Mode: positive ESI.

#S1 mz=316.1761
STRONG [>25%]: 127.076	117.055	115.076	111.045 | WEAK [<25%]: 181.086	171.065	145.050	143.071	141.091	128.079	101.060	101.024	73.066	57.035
Tentative formulas, best first: C15H26NO6+ (score 0.72, explains 97%). Under C15H26NO6+: assigned ions: 127.076 C7H11O2+, 117.055 C5H9O3+, 115.076 C6H11O2+, 111.045 C6H7O2+. RT = 264 s

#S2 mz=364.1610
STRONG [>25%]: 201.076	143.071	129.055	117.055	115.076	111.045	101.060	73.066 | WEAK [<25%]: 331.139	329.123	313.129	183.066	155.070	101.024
By mass alone: 117.055 C5H9O3+, 101.060 C5H9O2+, 101.024 C4H5O3+, 73.066 C4H9O+. Tentative formulas, best first: C15H26NO9+ (score 0.80, explains 97%). If right, neutral C15H22O9, [M+NH4]+. RT = 263 s

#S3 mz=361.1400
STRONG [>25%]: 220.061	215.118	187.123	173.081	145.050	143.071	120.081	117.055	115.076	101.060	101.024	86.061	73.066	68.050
By mass alone: 120.081 C8H10N+, 101.060 C5H9O2+, 86.061 C4H8NO+, 73.066 C4H9O+, 68.050 C4H6N+. Possible markers: 120.081 (phenylalanine immonium). Tentative formulas, best first: C18H21N2O6+ (score 0.19, explains 100%). RT = 264 s

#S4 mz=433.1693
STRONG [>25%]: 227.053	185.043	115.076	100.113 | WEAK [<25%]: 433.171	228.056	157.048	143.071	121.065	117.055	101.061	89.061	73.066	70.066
By mass alone: 117.055 C5H9O3+, 101.061 C5H9O2+, 100.113 C6H14N+, 89.061 C4H9O2+, 73.066 C4H9O+. RT = 262 s

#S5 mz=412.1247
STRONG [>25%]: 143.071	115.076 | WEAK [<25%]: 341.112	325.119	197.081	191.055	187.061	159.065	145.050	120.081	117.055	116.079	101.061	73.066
By mass alone: 120.081 C8H10N+, 117.055 C5H9O3+, 101.061 C5H9O2+, 73.066 C4H9O+. Tentative formulas, best first: C18H22NO10+ (score 0.62, explains 93%). If right, neutral C18H18O10, [M+NH4]+. RT = 266 s

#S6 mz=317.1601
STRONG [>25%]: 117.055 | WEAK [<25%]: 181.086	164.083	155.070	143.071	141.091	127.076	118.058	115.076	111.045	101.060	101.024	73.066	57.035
By mass alone: 117.055 C5H9O3+, 101.060 C5H9O2+, 101.024 C4H5O3+, 73.066 C4H9O+, 57.035 C3H5O+. Tentative formulas, best first: C15H25O7+ (score 0.73, explains 89%); C16H21N4O3+ (score 0.25, explains 96%). If right, neutral C15H24O7, [M+H]+. RT = 266 s

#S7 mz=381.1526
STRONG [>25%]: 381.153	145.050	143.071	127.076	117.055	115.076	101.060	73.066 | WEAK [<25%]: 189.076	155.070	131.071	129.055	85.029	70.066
By mass alone: 117.055 C5H9O3+, 101.060 C5H9O2+, 85.029 C4H5O2+, 73.066 C4H9O+, 70.066 C4H8N+. Possible markers: 70.066 (proline immonium). RT = 262 s

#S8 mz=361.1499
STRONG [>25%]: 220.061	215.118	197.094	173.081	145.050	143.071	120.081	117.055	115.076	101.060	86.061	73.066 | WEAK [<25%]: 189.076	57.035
By mass alone: 120.081 C8H10N+, 117.055 C5H9O3+, 101.060 C5H9O2+, 86.061 C4H8NO+, 73.066 C4H9O+. Possible markers: 120.081 (phenylalanine immonium). Tentative formulas, best first: C17H21N4O5+ (score 0.16, explains 100%). RT = 261 s

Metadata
Source: Fusarium fujikuroi
Instrument: Q Exactive
Study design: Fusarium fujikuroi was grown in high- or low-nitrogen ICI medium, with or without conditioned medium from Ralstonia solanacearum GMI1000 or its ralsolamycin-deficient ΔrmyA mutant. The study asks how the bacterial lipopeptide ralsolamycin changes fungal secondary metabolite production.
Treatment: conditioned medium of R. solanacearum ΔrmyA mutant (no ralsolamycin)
Material: culture extract
Medium: high-nitrogen ICI medium (60 mM NH4NO3)
Dataset: Fusarium
Tags: Co-Culture 10% ICI 100% ICI
Accession: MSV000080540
